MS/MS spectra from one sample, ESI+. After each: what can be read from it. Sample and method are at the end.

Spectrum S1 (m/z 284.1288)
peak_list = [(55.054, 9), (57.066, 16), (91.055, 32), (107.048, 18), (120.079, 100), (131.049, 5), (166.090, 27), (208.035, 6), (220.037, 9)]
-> Likely O=C(Cc1ccccc1)NC(Cc1ccccc1)C(=O)O (C17H17NO3, [M+H]+). Class: Carboxylic acids and derivatives. Estimated probability 0.90. RT = 19.5 min.
Possible structures for C17H17NO3 [M+H]+ (probability): O=C(Cc1ccccc1)NC(Cc1ccccc1)C(=O)O, p=90%; something else, p=10%

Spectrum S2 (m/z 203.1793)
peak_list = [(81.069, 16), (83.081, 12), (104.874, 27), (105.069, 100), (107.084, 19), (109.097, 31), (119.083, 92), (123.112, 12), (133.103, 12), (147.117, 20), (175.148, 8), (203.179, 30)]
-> Precursor loses C4H8 to 147.117. Composition C15H23+; not identified further. Much of the strong signal is not assigned to this ion. RT = 20.8 min

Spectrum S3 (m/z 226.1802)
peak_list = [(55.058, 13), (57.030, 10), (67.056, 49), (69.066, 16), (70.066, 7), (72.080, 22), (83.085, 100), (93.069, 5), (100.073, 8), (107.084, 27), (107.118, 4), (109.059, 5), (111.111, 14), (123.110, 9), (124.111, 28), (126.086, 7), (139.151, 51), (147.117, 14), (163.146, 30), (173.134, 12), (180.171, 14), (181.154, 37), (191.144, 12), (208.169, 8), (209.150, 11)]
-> Precursor loses H2O + NH3 to 191.144. Best ion formula, uncertain: C13H24NO2+. Much of the strong signal is not assigned to this ion. RT = 20.2 min

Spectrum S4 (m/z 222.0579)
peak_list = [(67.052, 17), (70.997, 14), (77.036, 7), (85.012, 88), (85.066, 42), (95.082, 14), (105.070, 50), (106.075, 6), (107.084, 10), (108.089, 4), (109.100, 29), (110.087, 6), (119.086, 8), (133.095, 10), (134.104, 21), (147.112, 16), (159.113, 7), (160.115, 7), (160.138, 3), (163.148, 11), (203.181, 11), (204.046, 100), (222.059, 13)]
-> Precursor loses H2O to 204.046. Formula candidates: C11H12NO2S+ 0.63. Top candidate: [M+H]+ of C11H11NO2S. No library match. RT = 20.7 min

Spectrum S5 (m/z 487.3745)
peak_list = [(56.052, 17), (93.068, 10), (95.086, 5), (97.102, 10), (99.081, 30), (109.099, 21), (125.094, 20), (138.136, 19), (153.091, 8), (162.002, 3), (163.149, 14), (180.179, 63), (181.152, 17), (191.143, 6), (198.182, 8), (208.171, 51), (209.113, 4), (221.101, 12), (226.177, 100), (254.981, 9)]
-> Best ion formula, uncertain: C26H51N2O6+. This scan alone may not settle the call. Estimated probability 0.79. RT = 20.1 min

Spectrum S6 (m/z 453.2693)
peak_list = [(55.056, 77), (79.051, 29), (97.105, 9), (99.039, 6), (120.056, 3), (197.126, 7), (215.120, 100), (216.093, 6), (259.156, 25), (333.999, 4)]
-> Best ion formula, uncertain: C21H41O10+. This scan alone may not settle the call. Much of the strong signal is not assigned to this ion. RT = 17.9 min

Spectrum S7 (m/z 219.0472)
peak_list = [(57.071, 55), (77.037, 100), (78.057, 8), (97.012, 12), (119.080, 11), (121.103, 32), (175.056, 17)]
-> Precursor loses CO2 to 175.056. Tentatively Diphenylsulfone, O=S(=O)(c1ccccc1)c1ccccc1 (C12H10O2S, [M+H]+). Estimated probability 0.69. RT = 20.4 min.
Possible structures for C12H10O2S [M+H]+ (probability): Diphenylsulfone, O=S(=O)(c1ccccc1)c1ccccc1, p=69%; something else, p=31%

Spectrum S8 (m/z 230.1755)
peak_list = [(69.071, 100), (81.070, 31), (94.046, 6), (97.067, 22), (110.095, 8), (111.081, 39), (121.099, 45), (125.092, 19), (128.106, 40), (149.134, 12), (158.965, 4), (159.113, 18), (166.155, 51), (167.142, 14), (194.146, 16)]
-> Best ion formula, uncertain: C12H24NO3+. Estimated probability 0.84. RT = 17.7 min

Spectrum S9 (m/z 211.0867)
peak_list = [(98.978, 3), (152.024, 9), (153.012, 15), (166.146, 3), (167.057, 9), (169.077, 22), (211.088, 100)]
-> Precursor loses C2H2O to 169.077. C13H11N2O+; most likely C13H10N2O as [M+H]+. No structure assigned. This scan alone may not settle the call. Estimated probability 0.83. RT = 19.6 min.
Possible structures for C13H10N2O [M+H]+ (probability): 1-acetyl beta carboline, CC(=O)c1nccc2c1[nH]c1ccccc12, p=34%; 1-(9H-pyrido[3,4-b]indol-3-yl)ethanone, CC(=O)c1cc2c(cn1)[nH]c1ccccc12, p=4%; something else, p=62%

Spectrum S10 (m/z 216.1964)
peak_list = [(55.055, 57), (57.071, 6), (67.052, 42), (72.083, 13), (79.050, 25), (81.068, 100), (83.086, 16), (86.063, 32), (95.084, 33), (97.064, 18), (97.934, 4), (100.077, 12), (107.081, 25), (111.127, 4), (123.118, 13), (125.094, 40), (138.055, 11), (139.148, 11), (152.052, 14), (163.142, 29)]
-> Composition C12H26NO2+; not identified further. This scan alone may not settle the call. Estimated probability 0.97. RT = 18.4 min

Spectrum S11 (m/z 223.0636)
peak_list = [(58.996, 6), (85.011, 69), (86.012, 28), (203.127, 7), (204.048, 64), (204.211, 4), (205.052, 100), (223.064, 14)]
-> Precursor loses H2O to 205.052. Best ion formula, uncertain: C11H12NO2S+. What was isolated is the M+1 isotope of that ion. Estimated probability 0.59. RT = 20.0 min

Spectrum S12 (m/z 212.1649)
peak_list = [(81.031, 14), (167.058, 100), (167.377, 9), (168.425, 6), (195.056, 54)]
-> Best ion formula, uncertain: C12H22NO2+. Much of the strong signal is not assigned to this ion. RT = 18.0 min

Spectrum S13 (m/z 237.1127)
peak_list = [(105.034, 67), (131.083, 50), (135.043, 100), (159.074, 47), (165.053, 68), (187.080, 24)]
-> Best ion formula, uncertain: C13H17O4+. Estimated probability 0.63. RT = 18.5 min.
Possible structures for C13H16O4 [M+H]+ (probability): Methyl seco-fomannoxinate, COC(=O)c1ccc(OC=C(C)C)c(CO)c1, p=12%; methyl 2-(4,5-dimethyl-1,3-dioxolan-2-yl)benzoate, COC(=O)c1ccccc1C1OC(C)C(C)O1, p=4%; 1,3-benzodioxol-5-ylmethyl 2,2-dimethylpropanoate, CC(C)(C)C(=O)OCc1ccc2c(c1)OCO2, p=3%; something else, p=81%

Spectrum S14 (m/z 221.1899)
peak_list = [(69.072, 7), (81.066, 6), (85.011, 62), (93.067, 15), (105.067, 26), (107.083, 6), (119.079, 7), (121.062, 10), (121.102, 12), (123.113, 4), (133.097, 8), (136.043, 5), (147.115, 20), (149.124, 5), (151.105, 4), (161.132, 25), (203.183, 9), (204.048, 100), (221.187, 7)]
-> Composition C15H25O+; not identified further. This scan alone may not settle the call. Much of the strong signal is not assigned to this ion. RT = 19.5 min

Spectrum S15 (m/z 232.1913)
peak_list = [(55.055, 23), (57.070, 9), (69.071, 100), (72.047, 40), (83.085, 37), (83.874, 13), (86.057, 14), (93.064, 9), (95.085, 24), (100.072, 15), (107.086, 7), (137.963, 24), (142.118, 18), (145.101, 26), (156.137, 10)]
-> Best ion formula, uncertain: C12H26NO3+. Estimated probability 0.80. RT = 20.1 min

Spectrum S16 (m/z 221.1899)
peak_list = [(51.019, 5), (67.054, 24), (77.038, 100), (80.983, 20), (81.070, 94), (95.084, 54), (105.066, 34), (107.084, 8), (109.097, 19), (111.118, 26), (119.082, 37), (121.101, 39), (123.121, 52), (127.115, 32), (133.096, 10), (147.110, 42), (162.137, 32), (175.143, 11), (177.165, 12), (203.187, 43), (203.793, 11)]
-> C15H25O+; most likely C15H24O as [M+H]+. No structure assigned. Estimated probability 0.80. RT = 20.8 min

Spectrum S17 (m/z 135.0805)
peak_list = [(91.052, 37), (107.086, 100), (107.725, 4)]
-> Precursor loses CO to 107.086. C9H11O+; most likely C9H10O as [M+H]+. No structure assigned. Class: Benzene and substituted derivatives. Estimated probability 0.85. RT = 20.0 min.
Possible structures for C9H10O [M+H]+ (probability): 2,4-Dimethylbenzaldehyde, Cc1ccc(C=O)c(C)c1, p=23%; 3,4-Dimethylbenzaldehyde, Cc1ccc(C=O)cc1C, p=17%; 3,5-Dimethylbenzaldehyde, Cc1cc(C)cc(C=O)c1, p=5%; 2,5-dimethylbenzaldehyde, Cc1ccc(C)c(C=O)c1, p=3%; something else, p=52%

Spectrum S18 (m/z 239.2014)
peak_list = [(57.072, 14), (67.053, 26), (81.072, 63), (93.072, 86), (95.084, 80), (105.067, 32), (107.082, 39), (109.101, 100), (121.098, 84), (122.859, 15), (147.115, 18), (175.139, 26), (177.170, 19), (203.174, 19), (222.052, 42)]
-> Best ion formula, uncertain: C15H27O2+. This scan alone may not settle the call. Much of the strong signal is not assigned to this ion. RT = 18.2 min

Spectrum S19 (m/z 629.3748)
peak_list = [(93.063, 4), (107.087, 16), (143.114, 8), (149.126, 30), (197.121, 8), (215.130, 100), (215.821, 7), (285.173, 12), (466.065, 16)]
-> C29H57O14+; most likely C29H56O14 as [M+H]+. No structure assigned. This scan alone may not settle the call. Estimated probability 0.87. RT = 19.2 min.
Possible structures for C29H56O14 [M+H]+ (probability): O=C(O)CCCCCCCC(=O)OCCOCCOCCOCCOCCOCCOCCOCCOCCOCCO (in silico), p=12%; O=C(CCCCCCCC(=O)OCCOCCOCCOCCOCCO)OCCOCCOCCOCCOCCO (in silico), p=3%; O=C(CCCCCCCC(=O)OCCOCCOCCOCCOCCOCCO)OCCOCCOCCOCCO (in silico), p=3%; something else, p=82%

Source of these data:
Organism or sample type: Streptomyces sp.
MS platform: 6530A Q-TOF LC/MS
Study design: Extracts of environmental Streptomyces and Nocardia actinobacterial isolates from Mexico were profiled by LC-MS/MS for natural products discovery. The design is a survey of isolates without treatment groups.
Sample metadata: latitude and longitude as deposited: 18.06 N, 89.48 W
Title: Mexican Actinobacterial Isolates
Accession: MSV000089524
